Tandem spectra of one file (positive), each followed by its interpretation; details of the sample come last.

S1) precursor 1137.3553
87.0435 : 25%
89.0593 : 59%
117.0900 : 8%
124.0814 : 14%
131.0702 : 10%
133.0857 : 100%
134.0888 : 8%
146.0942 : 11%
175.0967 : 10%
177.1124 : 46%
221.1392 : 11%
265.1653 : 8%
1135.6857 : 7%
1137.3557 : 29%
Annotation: Fragments with one fitting formula: 89.0593 C4H9O2+, 87.0435 C4H7O2+. Possible markers: 89.0593 (polyethylene glycol unit). RT 4.3 min.

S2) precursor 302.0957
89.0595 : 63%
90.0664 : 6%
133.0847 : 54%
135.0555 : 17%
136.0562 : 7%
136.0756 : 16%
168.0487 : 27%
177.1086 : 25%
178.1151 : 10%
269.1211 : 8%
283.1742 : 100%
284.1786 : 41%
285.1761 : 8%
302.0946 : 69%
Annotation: Ion formula C15H16N3O2S+; adduct and structure open. This scan alone may not settle the call. RT 2.2 min.

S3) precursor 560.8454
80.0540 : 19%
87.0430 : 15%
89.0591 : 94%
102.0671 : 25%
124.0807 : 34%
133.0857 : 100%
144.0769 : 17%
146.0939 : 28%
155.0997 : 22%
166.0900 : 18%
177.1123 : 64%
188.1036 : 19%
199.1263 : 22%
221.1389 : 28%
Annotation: Fragments with one fitting formula: 89.0591 C4H9O2+, 87.0430 C4H7O2+. Possible markers: 89.0591 (polyethylene glycol unit). RT 4.1 min.

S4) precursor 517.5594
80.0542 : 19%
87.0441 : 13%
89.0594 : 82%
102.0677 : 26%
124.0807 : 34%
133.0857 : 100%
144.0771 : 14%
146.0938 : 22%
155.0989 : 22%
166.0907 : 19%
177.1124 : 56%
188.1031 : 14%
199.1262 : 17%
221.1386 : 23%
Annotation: Fragments with one fitting formula: 89.0594 C4H9O2+, 87.0441 C4H7O2+. Possible markers: 89.0594 (polyethylene glycol unit). RT 4.0 min.

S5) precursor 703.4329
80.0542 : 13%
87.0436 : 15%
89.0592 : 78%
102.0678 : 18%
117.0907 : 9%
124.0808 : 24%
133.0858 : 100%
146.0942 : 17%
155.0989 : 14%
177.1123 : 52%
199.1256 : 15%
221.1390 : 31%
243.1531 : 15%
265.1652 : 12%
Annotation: Fragments with one fitting formula: 89.0592 C4H9O2+, 87.0436 C4H7O2+. Possible markers: 89.0592 (polyethylene glycol unit). RT 4.2 min.

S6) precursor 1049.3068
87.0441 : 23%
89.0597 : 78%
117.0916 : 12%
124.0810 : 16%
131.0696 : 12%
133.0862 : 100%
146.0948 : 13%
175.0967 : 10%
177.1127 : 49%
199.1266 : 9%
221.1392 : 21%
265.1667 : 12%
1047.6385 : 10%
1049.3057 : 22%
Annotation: Fragments with one fitting formula: 117.0916 C6H13O2+, 89.0597 C4H9O2+, 87.0441 C4H7O2+. Possible markers: 89.0597 (polyethylene glycol unit). RT 4.3 min.

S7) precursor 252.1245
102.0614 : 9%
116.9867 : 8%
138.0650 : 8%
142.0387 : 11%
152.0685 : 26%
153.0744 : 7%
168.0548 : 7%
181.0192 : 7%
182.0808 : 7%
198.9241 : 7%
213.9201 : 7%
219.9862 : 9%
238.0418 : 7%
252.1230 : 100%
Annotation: Ion formula probably C13H18NO4+. This scan alone may not settle the call. RT 0.9 min.

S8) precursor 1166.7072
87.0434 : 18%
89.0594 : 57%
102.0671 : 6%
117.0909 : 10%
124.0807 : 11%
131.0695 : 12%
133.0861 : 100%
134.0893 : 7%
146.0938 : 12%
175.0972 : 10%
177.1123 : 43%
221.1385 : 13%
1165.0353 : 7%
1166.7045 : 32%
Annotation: Fragments with one fitting formula: 89.0594 C4H9O2+, 87.0434 C4H7O2+. Possible markers: 89.0594 (polyethylene glycol unit). RT 4.4 min.

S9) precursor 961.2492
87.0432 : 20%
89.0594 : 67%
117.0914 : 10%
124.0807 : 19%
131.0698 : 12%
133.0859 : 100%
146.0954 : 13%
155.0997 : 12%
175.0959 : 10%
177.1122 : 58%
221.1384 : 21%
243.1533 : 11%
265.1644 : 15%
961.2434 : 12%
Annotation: Fragments with one fitting formula: 146.0954 C10H12N+, 117.0914 C6H13O2+, 89.0594 C4H9O2+, 87.0432 C4H7O2+. Possible markers: 89.0594 (polyethylene glycol unit). RT 4.2 min.

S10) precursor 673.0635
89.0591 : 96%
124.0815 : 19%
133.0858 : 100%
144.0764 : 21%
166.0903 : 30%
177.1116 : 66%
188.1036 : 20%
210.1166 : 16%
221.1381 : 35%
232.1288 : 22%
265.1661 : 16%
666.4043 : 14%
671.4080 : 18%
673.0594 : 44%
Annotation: Fragments with one fitting formula: 89.0591 C4H9O2+. Possible markers: 89.0591 (polyethylene glycol unit). RT 4.0 min.

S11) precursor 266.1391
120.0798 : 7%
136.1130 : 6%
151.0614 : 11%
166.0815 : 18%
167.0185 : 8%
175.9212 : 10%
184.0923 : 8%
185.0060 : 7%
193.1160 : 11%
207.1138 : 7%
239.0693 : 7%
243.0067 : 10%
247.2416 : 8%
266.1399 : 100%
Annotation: Ion formula probably C14H20NO4+. This scan alone may not settle the call. RT 1.0 min.

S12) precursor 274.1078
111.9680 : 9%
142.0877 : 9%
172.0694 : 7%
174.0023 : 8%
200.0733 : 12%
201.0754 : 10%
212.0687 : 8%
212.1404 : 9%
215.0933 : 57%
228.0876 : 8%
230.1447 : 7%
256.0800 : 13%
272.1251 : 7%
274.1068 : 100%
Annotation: Ion formula probably C15H16NO4+. This scan alone may not settle the call. RT 0.5 min.

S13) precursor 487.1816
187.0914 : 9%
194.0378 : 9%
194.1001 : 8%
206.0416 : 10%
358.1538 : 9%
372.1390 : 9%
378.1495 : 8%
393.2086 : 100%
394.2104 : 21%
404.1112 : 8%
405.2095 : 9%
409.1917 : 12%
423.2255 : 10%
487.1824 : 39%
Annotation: Ion formula probably C22H31O12+. This ion alone may not settle the call. Much of the strong signal is not assigned to this ion. RT 2.2 min.

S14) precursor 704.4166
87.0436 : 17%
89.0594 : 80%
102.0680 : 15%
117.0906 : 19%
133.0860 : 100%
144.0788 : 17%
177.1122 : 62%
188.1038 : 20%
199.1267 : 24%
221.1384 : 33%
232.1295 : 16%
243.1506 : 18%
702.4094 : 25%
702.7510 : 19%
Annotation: Fragments with one fitting formula: 89.0594 C4H9O2+, 87.0436 C4H7O2+. Possible markers: 89.0594 (polyethylene glycol unit). RT 4.0 min.

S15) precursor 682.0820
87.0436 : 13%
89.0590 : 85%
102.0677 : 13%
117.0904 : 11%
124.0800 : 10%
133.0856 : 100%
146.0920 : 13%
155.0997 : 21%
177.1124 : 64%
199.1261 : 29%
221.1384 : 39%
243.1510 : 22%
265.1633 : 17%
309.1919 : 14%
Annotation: Fragments with one fitting formula: 89.0590 C4H9O2+, 87.0436 C4H7O2+. Possible markers: 89.0590 (polyethylene glycol unit). RT 4.0 min.

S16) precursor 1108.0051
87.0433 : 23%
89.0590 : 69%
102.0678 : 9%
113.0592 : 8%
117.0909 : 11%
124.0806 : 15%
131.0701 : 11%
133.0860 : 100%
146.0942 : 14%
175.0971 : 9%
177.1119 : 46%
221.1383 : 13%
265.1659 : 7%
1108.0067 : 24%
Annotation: Fragments with one fitting formula: 89.0590 C4H9O2+, 87.0433 C4H7O2+. Possible markers: 89.0590 (polyethylene glycol unit). RT 4.3 min.

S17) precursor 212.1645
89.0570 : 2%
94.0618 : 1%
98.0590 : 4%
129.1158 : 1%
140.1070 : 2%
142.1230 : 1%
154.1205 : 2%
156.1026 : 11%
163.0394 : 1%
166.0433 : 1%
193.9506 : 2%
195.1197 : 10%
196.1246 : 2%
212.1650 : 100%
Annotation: Ion C12H22NO2+, likely [M+H]+ of C12H21NO2; structure open. RT 0.9 min.

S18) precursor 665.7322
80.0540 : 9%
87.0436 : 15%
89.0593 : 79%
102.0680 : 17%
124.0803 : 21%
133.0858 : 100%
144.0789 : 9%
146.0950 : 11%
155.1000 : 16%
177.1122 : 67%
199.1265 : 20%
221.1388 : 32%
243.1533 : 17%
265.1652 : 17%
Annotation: Fragments with one fitting formula: 89.0593 C4H9O2+, 87.0436 C4H7O2+. Possible markers: 89.0593 (polyethylene glycol unit). RT 4.0 min.

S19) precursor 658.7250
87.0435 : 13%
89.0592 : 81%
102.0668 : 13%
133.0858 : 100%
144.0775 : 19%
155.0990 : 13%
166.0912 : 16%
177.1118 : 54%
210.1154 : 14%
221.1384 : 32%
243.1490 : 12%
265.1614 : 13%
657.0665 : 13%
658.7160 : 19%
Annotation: Fragments with one fitting formula: 89.0592 C4H9O2+, 87.0435 C4H7O2+. Possible markers: 89.0592 (polyethylene glycol unit). RT 4.0 min.

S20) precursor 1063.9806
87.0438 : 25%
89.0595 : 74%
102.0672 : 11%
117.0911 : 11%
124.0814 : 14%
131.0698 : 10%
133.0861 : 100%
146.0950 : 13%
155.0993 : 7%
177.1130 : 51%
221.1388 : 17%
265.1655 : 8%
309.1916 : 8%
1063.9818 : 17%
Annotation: Fragments with one fitting formula: 117.0911 C6H13O2+, 89.0595 C4H9O2+, 87.0438 C4H7O2+. Possible markers: 89.0595 (polyethylene glycol unit). RT 4.3 min.

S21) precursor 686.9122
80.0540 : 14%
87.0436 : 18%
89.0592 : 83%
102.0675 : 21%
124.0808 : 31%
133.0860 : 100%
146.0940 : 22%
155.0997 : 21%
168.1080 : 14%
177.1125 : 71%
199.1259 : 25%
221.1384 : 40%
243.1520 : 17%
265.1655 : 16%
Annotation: Fragments with one fitting formula: 89.0592 C4H9O2+, 87.0436 C4H7O2+. Possible markers: 89.0592 (polyethylene glycol unit). RT 4.2 min.

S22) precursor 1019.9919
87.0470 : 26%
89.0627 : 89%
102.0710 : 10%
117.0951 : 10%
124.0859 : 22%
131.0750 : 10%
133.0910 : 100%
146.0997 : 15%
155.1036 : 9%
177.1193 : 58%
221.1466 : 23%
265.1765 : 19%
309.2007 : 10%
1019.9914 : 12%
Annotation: Fragments with one fitting formula: 124.0859 C6H10N3+. RT 4.3 min.

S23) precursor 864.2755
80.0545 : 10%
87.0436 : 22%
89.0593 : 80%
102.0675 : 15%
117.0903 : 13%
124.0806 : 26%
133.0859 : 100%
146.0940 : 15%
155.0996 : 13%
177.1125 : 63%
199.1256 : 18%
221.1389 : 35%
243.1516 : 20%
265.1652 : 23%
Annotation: Fragments with one fitting formula: 89.0593 C4H9O2+, 87.0436 C4H7O2+. Possible markers: 89.0593 (polyethylene glycol unit). RT 4.3 min.

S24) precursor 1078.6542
87.0440 : 26% C4H7O2+
89.0593 : 76% C4H9O2+
117.0913 : 13% C6H13O2+
124.0805 : 13%
131.0702 : 9% C6H11O3+
133.0860 : 100%
146.0940 : 11%
175.0956 : 8% C8H15O4+
177.1129 : 54%
221.1396 : 15%
265.1647 : 11% C12H25O6+
309.1911 : 9% C14H29O7+
1076.9813 : 9%
1078.6531 : 25% C47H100NO25+ (precursor)
Annotation: Ion formula probably C47H100NO25+. (p = 0.52). RT 4.3 min.

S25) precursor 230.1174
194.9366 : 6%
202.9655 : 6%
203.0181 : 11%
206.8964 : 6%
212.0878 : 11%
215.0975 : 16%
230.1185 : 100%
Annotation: Ion formula C14H16NO2+; adduct and structure open. This scan alone may not settle the call. RT 1.1 min.

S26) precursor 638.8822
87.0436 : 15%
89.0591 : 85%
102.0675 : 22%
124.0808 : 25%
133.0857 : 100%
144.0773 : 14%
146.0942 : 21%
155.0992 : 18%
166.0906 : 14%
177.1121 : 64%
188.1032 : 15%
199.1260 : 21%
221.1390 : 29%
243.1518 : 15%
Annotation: Fragments with one fitting formula: 89.0591 C4H9O2+, 87.0436 C4H7O2+. Possible markers: 89.0591 (polyethylene glycol unit). RT 4.2 min.

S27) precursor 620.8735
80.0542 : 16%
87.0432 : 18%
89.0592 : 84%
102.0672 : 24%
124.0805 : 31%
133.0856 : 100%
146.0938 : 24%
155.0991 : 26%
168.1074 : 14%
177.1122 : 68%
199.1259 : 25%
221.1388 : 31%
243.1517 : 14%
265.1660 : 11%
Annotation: Fragments with one fitting formula: 89.0592 C4H9O2+, 87.0432 C4H7O2+. Possible markers: 89.0592 (polyethylene glycol unit). RT 4.1 min.

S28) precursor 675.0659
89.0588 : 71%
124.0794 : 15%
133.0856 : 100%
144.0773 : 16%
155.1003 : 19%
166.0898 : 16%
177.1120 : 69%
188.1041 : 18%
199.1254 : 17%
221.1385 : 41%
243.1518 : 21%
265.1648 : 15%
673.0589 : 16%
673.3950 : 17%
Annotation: Fragments with one fitting formula: 89.0588 C4H9O2+. Possible markers: 89.0588 (polyethylene glycol unit). RT 4.0 min.

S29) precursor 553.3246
122.9893 : 7%
184.1115 : 7% C13H14N+
193.0408 : 6%
194.0796 : 7%
288.1573 : 100%
289.1593 : 16%
298.1078 : 10% C17H16NO4+
308.1301 : 8%
327.0404 : 7%
346.9477 : 8%
408.2558 : 7%
496.1586 : 7%
523.0688 : 7%
532.1522 : 8%
Annotation: [2M+Na]+ of C15H23NO3; best candidate, uncertain: CCN(CCCC(=O)O)C(C)Cc1ccc(O)cc1. This ion alone may not settle the call. (p = 0.69). RT 2.0 min.

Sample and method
Organism or sample type: Homo sapiens
Mass spectrometer: maXis
Study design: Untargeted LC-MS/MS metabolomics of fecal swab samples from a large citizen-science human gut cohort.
Material: feces
Clinical group: unhealthy (not otherwise specified)
Extract: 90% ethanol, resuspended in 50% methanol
Title: AmericanGut3K dataset
Tags: Fecal
Accession: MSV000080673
